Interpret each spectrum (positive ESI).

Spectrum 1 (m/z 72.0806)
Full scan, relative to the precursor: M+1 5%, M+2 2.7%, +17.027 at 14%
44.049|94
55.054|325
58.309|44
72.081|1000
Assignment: C4H10N+; most likely C4H9N as [M+H]+. No structure assigned. Estimated probability 0.88. It comes off at 522 s. Energy setting: 50.
Chance of each structure: Pyrrolidine, C1CCNC1 as [M+H]+: 22% | 1-aminobutan-2-ol, CCC(O)CN as [M+H-H2O]+: 3% | not listed: 75%
Peak assignments: 44.049 C2H6N+ (C2H4 lost) | 55.054 C4H7+ (NH3 lost) | 72.081 C4H10N+ precursor

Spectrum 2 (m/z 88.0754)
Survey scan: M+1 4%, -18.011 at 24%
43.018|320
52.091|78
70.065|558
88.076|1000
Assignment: C4H10NO+; most likely C4H9NO as [M+H]+. No structure assigned. Estimated probability 0.88. It comes off at 522 s. Energy setting: 50.
Chance of each structure for C4H9NO [M+H]+: Dimethylacetamide, CC(=O)N(C)C: 12% | 3-aminobutan-2-one, CC(=O)C(C)N: 7% | pyrrolidin-3-ol, OC1CCNC1: 4% | 2-(1-Aziridinyl)ethanol, OCCN1CC1: 3% | not listed: 74%
Peak assignments: 43.018 C2H3O+ (C2H7N lost) | 70.065 C4H8N+ (H2O lost) | 88.076 C4H10NO+ precursor

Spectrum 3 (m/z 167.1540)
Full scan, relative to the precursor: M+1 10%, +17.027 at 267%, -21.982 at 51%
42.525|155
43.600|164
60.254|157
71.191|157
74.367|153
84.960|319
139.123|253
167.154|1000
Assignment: Composition C10H19N2+; not identified further. This scan alone may not settle the call. It comes off at 522 s. Energy setting: 50.

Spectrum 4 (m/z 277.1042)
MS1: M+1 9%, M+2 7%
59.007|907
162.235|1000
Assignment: Ion formula probably C10H22KO6+. Another ion of the same compound would help confirm this. Some main peaks are unassigned, so the spectrum may be mixed. It comes off at 523 s. Energy setting: 50.

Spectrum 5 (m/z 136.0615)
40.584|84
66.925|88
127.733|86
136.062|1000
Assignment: Composition C5H6N5+; not identified further. This scan alone may not settle the call. It comes off at 523 s. Energy setting: 50.

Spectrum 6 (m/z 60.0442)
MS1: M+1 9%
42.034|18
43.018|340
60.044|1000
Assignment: Composition C2H6NO+; not identified further. Class: Carboximidic acids and derivatives. Estimated probability 1.00. It comes off at 523 s. Energy setting: 50.
Peak assignments: 42.034 C2H4N+ (H2O lost) | 43.018 C2H3O+ (NH3 lost) | 60.044 C2H6NO+ precursor

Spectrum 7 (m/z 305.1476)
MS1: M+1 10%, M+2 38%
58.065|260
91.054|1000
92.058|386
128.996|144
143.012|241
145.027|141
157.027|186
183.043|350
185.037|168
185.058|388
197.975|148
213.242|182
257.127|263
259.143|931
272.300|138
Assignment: Losses from the precursor: CH2O2 to 259.143. Fragments with one fitting formula: 91.054 C7H7+, 58.065 C3H8N+. Often a marker: 91.054 (benzyl or tropylium); isomers are possible. It comes off at 523 s. Energy setting: 50.

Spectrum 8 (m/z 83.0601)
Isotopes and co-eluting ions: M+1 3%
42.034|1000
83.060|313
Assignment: Composition C4H7N2+; not identified further. This scan alone may not settle the call. Estimated probability 0.98. It comes off at 523 s. Energy setting: 50.
Peak assignments: 42.034 C2H4N+ (C2H3N lost) | 83.060 C4H7N2+ precursor

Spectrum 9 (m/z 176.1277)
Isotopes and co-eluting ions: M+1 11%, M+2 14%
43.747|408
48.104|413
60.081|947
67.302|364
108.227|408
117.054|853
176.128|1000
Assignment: Composition C8H18NO3+; not identified further. Estimated probability 1.00. It comes off at 523 s. Energy setting: 50.
Chance of each structure for C8H18NO3 [M]+: CC(=O)OC(CO)C[N+](C)(C)C (in silico): 10% | (3-acetyloxy-2-hydroxypropyl)-trimethylazanium, CC(=O)OCC(O)C[N+](C)(C)C: 7% | not listed: 83%
Peak assignments: 60.081 C3H10N+ (C5H8O3 lost) | 117.054 C5H9O3+ (C3H9N lost) | 176.128 C8H18NO3+ precursor

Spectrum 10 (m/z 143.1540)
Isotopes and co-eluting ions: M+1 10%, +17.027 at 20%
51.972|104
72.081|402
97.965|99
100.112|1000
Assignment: C8H19N2+; most likely C8H18N2 as [M+H]+. No structure assigned. Estimated probability 0.85. It comes off at 523 s. Energy setting: 50.
Peak assignments: 72.081 C4H10N+ (C4H9N lost) | 100.112 C6H14N+ (C2H5N lost)

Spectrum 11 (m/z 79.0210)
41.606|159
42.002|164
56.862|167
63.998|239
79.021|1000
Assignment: Composition C2H7OS+; not identified further. This scan alone may not settle the call. It comes off at 524 s. Energy setting: 50.

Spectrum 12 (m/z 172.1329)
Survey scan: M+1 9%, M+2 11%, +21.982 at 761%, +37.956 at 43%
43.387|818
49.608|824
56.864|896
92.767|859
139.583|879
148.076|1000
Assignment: Composition C9H18NO2+; not identified further. This scan alone may not settle the call. Some main peaks are unassigned, so the spectrum may be mixed. It comes off at 524 s. Energy setting: 50.

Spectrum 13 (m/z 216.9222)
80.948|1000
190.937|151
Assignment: Reads as salt cluster ion (C2H2O4ClNa4+). This scan alone may not settle the call. Estimated probability 0.95. It comes off at 524 s. Energy setting: 50.

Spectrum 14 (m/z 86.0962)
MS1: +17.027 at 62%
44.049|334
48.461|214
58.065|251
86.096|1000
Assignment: C5H12N+; most likely C5H11N as [M+H]+. No structure assigned. Estimated probability 0.85. It comes off at 524 s. Energy setting: 50.
Chance of each structure for C5H11N [M+H]+: Piperidine, C1CCNCC1: 7% | 1-propylaziridine, CCCN1CC1: 3% | not listed: 90%
Peak assignments: 44.049 C2H6N+ (C3H6 lost) | 58.065 C3H8N+ (C2H4 lost) | 86.096 C5H12N+ precursor

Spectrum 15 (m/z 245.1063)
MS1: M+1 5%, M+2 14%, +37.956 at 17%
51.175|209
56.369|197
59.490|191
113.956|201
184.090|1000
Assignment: Composition C9H17N4O2S+; not identified further. This scan alone may not settle the call. Estimated probability 0.93. It comes off at 524 s. Energy setting: 50.
Peak assignments: 184.090 C8H14N3S+ (CH3NO2 lost)

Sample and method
Source: Homo sapiens (uninfected)
Instrument: Thermo Orbitrap Exploris 240
Treatment: vehicle (DMSO)
Time: 12 h
Health: uninfected
Material: red blood cells
Sample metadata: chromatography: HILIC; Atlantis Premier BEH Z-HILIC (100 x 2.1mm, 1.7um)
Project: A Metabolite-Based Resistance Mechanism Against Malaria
